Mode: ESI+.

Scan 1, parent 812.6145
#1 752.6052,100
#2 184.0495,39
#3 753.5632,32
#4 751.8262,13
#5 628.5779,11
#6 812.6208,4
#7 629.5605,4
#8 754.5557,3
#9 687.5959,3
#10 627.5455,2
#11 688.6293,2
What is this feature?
The ion is C46H87NO8P+. This scan alone may not settle the call. Retention 22.0 min.

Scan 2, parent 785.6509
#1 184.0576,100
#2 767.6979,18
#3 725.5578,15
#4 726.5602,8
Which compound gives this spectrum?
Best ion formula, uncertain: C45H90N2O6P+. Some main peaks are unassigned, so the spectrum may be mixed. Retention 22.0 min.

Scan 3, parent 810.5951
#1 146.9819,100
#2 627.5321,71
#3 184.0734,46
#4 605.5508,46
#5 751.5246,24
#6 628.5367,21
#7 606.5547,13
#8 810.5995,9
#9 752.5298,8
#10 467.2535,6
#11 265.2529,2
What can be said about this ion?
Best ion formula, uncertain: C44H86NNaO8P+. This scan alone may not settle the call. Estimated probability 0.86. Retention 22.1 min.
Peak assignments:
- 810.5995 C44H86NNaO8P+ precursor
- 751.5246 C41H77NaO8P+
- 605.5508 C39H73O4+
- 467.2535 C23H41NaO6P+
- 146.9819 C2H5NaO4P+

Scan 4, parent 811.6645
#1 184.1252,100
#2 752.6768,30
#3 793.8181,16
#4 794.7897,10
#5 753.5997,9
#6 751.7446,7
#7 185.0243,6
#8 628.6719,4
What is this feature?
Likely formula C47H91N2O6P ([M+H]+, ion C47H92N2O6P+). This scan alone may not settle the call. Estimated probability 0.74. Retention 22.2 min.

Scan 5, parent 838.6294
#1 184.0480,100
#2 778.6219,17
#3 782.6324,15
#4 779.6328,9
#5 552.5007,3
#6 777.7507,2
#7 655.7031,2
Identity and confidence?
Best ion formula, uncertain: C48H89NO8P+. This scan alone may not settle the call. Retention 22.2 min.

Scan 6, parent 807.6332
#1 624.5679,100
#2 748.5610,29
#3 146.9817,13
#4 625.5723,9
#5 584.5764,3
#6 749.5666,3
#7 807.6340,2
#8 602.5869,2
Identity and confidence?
A weak lead: SM 40:2;O2, C45H89N2O6P, [M+Na]+. Estimated probability 0.51. Retention 22.3 min.
Peak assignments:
- 807.6340 C45H89N2NaO6P+ precursor
- 748.5610 C42H80NNaO6P+
- 624.5679 C40H75NNaO2+
- 146.9817 C2H5NaO4P+

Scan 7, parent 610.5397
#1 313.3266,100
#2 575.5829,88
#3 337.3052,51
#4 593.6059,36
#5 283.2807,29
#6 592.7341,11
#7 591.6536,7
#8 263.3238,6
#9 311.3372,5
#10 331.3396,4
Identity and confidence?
The ion is C37H72NO5+. This scan alone may not settle the call. Some main peaks are unassigned, so the spectrum may be mixed. Retention 22.5 min.

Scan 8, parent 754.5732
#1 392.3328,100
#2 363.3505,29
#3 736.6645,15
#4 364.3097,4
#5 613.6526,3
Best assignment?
Best ion formula, uncertain: C43H81NO7P+. This scan alone may not settle the call. Retention 22.5 min.

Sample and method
Organism: Homo sapiens
MS platform: LTQ Velos ETD
Study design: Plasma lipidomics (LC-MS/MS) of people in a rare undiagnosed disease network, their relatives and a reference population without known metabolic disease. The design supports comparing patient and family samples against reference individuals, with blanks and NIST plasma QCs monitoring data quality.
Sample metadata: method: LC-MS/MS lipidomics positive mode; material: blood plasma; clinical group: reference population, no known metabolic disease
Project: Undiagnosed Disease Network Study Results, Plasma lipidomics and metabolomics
